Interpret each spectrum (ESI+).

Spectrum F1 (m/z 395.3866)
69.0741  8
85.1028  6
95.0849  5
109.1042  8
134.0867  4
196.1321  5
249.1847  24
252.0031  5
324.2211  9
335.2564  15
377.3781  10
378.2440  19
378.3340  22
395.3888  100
Best ion formula, uncertain: C26H51O2+. Retention 230 s.

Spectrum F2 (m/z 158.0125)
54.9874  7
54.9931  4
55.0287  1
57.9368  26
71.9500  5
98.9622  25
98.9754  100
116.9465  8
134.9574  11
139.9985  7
Reads as inorganic or metal-containing ion. Retention 237 s.

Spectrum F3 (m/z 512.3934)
133.0632  7
177.0902  50
327.1890  24
335.3279  7
363.3273  8 (C24H43O2+ (loss of C5H11NO4))
379.3571  21 (C25H47O2+ (loss of C4H7NO4))
389.3397  7
421.3656  45
431.3507  7 (C28H47O3+ (loss of CH7NO3))
449.3623  19 (C28H49O4+ (loss of CH5NO2))
467.3735  24 (C28H51O5+ (loss of CH3NO))
477.3581  23 (C29H49O5+ (loss of H2O + NH3))
495.3704  33 (C29H51O6+ (loss of NH3))
512.3944  100 (precursor)
Likely formula C29H50O6 ([M+NH4]+, ion C29H54NO6+). Retention 235 s.

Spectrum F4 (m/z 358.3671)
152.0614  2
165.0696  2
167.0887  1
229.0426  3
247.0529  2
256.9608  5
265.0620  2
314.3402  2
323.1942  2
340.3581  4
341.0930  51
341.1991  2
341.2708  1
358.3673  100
Best ion formula, uncertain: C22H48NO2+. A better scan would help confirm this. Retention 233 s.

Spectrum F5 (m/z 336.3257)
81.0717  5
83.0870  4
95.0852  6 (C7H11+)
97.1050  4
109.1029  3
135.1160  7
151.0957  5
198.1867  3 (C12H24NO+ (loss of C10H18))
221.2319  4
252.2311  4
301.2059  4
301.2880  20 (C22H37+ (loss of H2O + NH3))
319.2986  52 (C22H39O+ (loss of NH3))
336.3254  100 (precursor)
The ion is C22H42NO+. A better scan would help confirm this. Retention 238 s.

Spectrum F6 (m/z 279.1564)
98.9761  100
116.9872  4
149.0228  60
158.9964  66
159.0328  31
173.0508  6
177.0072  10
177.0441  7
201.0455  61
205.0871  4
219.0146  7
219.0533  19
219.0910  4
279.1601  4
Reads as calcium adduct ion (CaC10H27N2O4+). Retention 232 s.

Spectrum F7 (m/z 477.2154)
59.0630  1
117.0110  7
147.0204  6 (C5H8O3P+)
159.0166  2
165.0301  14
183.0415  25
195.0319  2
229.0010  60
271.0543  2
361.0950  2
379.1064  16 (C15H25O7P2+ (loss of C7H14))
417.1581  18 (C19H31O6P2+ (loss of C3H8O))
435.1690  100 (C19H33O7P2+ (loss of C3H6))
477.2162  55 (precursor)
Best ion formula, uncertain: C22H39O7P2+. Class: Benzene and substituted derivatives. Retention 244 s.

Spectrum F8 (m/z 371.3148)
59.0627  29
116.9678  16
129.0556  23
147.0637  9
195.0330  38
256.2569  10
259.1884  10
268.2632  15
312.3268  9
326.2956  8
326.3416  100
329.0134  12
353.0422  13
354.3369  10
The ion is C22H43O4+. Some main peaks are unassigned, so the spectrum may be mixed. Retention 248 s.

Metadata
Source: Homo sapiens
Study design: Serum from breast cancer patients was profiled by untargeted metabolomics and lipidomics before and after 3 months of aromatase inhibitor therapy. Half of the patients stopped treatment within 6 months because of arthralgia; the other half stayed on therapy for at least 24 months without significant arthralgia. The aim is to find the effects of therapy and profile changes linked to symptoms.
Sample metadata: time: 3 months; clinical group: stopped therapy within 6 months due to arthralgia; material: serum; treatment: aromatase inhibitor therapy; method: positive mode
Study: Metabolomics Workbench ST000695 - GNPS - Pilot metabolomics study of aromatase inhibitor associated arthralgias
